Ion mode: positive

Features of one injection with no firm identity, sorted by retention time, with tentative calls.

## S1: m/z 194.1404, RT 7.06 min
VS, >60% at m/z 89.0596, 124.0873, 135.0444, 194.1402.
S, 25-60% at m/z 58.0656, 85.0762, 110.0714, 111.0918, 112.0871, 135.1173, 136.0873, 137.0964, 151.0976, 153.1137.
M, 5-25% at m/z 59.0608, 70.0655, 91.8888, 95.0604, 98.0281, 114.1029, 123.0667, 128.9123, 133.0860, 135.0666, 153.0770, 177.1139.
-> Ion formula probably C9H16N5+. This scan alone may not settle the call.
Assigned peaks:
194.1402 C9H16N5+ (precursor)
153.1137 C7H13N4+
151.0976 C7H11N4+
136.0873 C7H10N3+
135.0666 C6H7N4+
124.0873 C6H10N3+
123.0667 C5H7N4+
114.1029 C5H12N3+
112.0871 C5H10N3+
111.0918 C6H11N2+
110.0714 C5H8N3+
95.0604 C5H7N2+
85.0762 C4H9N2+
70.0655 C4H8N+
59.0608 C2H7N2+
58.0656 C3H8N+

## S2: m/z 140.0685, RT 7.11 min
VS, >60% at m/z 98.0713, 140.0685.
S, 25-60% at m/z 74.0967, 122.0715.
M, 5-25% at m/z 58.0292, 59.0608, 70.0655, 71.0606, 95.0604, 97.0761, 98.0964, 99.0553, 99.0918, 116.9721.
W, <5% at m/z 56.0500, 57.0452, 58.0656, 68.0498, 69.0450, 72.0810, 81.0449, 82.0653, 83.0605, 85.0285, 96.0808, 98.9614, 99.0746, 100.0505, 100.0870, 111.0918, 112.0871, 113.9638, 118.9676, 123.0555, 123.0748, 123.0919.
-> Low-mass fragments fit 99.0553 C4H7N2O+, 98.0713 C4H8N3+, 95.0604 C5H7N2+, 71.0606 C3H7N2+, 70.0655 C4H8N+, 59.0608 C2H7N2+, 58.0292 C2H4NO+.

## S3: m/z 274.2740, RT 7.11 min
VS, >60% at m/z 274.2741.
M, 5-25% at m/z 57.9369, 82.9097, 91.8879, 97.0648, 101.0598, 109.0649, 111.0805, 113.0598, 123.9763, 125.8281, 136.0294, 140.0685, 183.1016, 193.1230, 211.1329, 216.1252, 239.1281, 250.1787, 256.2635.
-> The ion is C16H36NO2+. This scan alone may not settle the call.

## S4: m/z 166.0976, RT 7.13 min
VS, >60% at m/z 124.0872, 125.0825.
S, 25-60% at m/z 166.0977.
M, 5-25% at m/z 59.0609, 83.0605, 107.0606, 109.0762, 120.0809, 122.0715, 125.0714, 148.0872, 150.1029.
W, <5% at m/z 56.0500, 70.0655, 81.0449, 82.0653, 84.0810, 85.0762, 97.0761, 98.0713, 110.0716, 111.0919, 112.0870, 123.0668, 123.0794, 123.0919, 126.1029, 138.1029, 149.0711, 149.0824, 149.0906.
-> Ion C8H12N3O+, likely [M+H]+ of C8H11N3O; structure open.
Ranked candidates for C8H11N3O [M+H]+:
N-(2,5-dimethylpyrimidin-4-yl)acetamide, CC(=O)Nc1nc(C)ncc1C (in silico), p=0.09
CC(=O)Nc1cnc(C)nc1C (in silico), p=0.04
CC(=O)Nc1nc(C)cnc1C (in silico), p=0.04
other, p=0.83
Assigned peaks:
166.0977 C8H12N3O+ (precursor)
148.0872 C8H10N3+
125.0714 C6H9N2O+
124.0872 C6H10N3+
122.0715 C6H8N3+
111.0919 C6H11N2+
109.0762 C6H9N2+
107.0606 C6H7N2+
83.0605 C4H7N2+
59.0609 C2H7N2+

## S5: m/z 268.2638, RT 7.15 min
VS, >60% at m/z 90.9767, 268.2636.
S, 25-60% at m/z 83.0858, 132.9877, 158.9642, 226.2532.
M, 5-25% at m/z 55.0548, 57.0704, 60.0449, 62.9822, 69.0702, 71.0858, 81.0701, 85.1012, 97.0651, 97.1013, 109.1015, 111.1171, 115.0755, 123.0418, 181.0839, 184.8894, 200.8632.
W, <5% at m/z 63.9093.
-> Ion formula probably C17H34NO+.

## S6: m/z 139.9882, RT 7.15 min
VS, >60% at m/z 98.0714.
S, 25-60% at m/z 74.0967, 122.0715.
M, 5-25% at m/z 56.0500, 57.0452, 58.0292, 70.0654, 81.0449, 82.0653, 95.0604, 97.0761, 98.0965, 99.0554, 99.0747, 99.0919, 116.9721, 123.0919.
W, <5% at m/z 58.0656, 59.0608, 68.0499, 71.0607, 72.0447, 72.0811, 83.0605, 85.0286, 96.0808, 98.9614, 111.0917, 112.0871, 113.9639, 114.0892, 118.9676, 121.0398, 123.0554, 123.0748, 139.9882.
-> Unassigned.

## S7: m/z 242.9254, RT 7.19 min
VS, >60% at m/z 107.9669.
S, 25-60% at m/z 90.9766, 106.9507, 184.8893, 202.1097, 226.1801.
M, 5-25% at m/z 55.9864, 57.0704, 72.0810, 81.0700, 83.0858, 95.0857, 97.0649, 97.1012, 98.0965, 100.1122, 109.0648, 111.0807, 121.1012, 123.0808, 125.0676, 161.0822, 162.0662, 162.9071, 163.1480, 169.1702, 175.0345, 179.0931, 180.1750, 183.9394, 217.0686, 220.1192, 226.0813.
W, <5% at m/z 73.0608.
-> Unassigned.

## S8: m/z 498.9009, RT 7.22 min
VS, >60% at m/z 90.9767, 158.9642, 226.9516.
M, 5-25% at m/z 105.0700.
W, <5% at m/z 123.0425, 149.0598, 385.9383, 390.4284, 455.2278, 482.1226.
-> Likely salt cluster ion: C7H3O10F6Na6+.

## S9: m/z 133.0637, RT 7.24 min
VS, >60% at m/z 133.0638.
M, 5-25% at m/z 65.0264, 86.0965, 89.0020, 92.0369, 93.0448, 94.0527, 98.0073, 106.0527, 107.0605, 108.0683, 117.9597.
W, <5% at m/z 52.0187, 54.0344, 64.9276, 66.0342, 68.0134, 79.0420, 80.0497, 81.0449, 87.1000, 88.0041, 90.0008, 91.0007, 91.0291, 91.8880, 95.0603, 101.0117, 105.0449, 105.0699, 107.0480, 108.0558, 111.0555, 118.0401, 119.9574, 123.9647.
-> Mass differences fit HCN to 106.0527. Low-mass fragments fit 118.0401 C6H4N3+, 105.0699 C8H9+, 105.0449 C6H5N2+, 93.0448 C5H5N2+, 91.0291 C5H3N2+, 86.0965 C5H12N+, 66.0342 C4H4N+.

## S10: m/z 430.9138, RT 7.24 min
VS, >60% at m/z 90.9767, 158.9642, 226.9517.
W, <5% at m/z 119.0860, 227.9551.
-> Likely salt cluster ion: C6H6O12Na7+.

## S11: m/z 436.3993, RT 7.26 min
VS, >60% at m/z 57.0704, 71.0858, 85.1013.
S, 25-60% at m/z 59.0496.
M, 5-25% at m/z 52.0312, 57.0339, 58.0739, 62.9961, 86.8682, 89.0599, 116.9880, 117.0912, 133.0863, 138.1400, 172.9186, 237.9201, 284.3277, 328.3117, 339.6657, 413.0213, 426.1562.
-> Tentatively CCCCCCCCCCCCOCC(C)OCC(C)OCC(C)OCC(C)O or a related isomer (C24H50O5, [M+NH4]+).
Ranked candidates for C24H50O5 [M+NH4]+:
CCCCCCCCCCCCOCC(C)OCC(C)OCC(C)OCC(C)O, p=0.55
2-[2-[2-(2-dodecoxypropoxy)propoxy]propoxy]propan-1-ol, CCCCCCCCCCCCOC(C)COC(C)COC(C)COC(C)CO, p=0.21
other, p=0.24
Assigned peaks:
117.0912 C6H13O2+
85.1013 C6H13+
71.0858 C5H11+
59.0496 C3H7O+
57.0704 C4H9+
57.0339 C3H5O+

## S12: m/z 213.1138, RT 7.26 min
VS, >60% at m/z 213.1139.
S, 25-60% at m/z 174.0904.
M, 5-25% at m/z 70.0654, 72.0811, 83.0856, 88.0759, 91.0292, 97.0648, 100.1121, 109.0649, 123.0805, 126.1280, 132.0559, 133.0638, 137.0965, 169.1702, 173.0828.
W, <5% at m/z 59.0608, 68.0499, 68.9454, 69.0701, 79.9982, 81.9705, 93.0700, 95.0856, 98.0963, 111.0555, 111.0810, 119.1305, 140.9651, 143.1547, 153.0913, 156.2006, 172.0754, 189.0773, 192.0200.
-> Ion formula probably C12H13N4+. Another ion of the same compound would help confirm this.

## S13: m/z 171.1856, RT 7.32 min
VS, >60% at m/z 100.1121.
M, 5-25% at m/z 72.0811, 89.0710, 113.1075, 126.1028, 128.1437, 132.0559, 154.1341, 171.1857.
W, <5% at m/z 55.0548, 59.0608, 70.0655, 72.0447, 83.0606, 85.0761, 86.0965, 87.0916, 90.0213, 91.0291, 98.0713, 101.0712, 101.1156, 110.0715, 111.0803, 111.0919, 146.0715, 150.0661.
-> Ion C10H23N2+, likely [M+H]+ of C10H22N2; structure open.
Assigned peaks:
171.1857 C10H23N2+ (precursor)
128.1437 C8H18N+
113.1075 C6H13N2+
100.1121 C6H14N+
72.0811 C4H10N+
59.0608 C2H7N2+

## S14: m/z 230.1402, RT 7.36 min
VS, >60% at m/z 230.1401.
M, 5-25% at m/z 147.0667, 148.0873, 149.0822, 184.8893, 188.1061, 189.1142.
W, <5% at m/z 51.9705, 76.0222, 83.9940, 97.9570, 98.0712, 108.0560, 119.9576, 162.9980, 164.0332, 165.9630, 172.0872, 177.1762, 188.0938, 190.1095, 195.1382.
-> Ion formula probably C12H16N5+. This scan alone may not settle the call.
Assigned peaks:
230.1401 C12H16N5+ (precursor)
189.1142 C10H13N4+
188.1061 C10H12N4+•
188.0938 C9H10N5+
172.0872 C10H10N3+
149.0822 C7H9N4+
148.0873 C8H10N3+
147.0667 C7H7N4+
108.0560 C5H6N3+
98.0712 C4H8N3+

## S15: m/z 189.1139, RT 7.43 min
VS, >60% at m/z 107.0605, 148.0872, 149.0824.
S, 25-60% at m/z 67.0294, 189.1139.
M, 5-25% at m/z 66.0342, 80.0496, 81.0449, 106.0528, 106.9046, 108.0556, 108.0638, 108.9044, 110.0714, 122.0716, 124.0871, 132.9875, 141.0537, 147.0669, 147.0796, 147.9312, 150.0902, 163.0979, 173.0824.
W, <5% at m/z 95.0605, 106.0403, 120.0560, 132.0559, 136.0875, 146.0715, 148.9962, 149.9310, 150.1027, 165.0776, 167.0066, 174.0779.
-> Ion formula probably C10H13N4+.
Assigned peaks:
189.1139 C10H13N4+ (precursor)
173.0824 C9H9N4+
163.0979 C8H11N4+
150.1027 C8H12N3+
149.0824 C7H9N4+
148.0872 C8H10N3+
147.0669 C7H7N4+
124.0871 C6H10N3+
122.0716 C6H8N3+
110.0714 C5H8N3+
108.0556 C5H6N3+
107.0605 C6H7N2+
81.0449 C4H5N2+
80.0496 C5H6N+
67.0294 C3H3N2+
66.0342 C4H4N+

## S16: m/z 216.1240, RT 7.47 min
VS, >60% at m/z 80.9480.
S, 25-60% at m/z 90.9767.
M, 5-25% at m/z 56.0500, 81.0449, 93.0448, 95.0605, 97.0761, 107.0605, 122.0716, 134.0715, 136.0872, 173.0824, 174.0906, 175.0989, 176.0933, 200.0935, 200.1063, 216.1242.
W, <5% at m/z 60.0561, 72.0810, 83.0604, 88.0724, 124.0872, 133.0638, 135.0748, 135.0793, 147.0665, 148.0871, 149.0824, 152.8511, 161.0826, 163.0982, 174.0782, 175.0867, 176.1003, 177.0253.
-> Ion formula probably C11H14N5+. This spectrum alone may not be enough to confirm it. Some main peaks are unassigned, so the spectrum may be mixed.
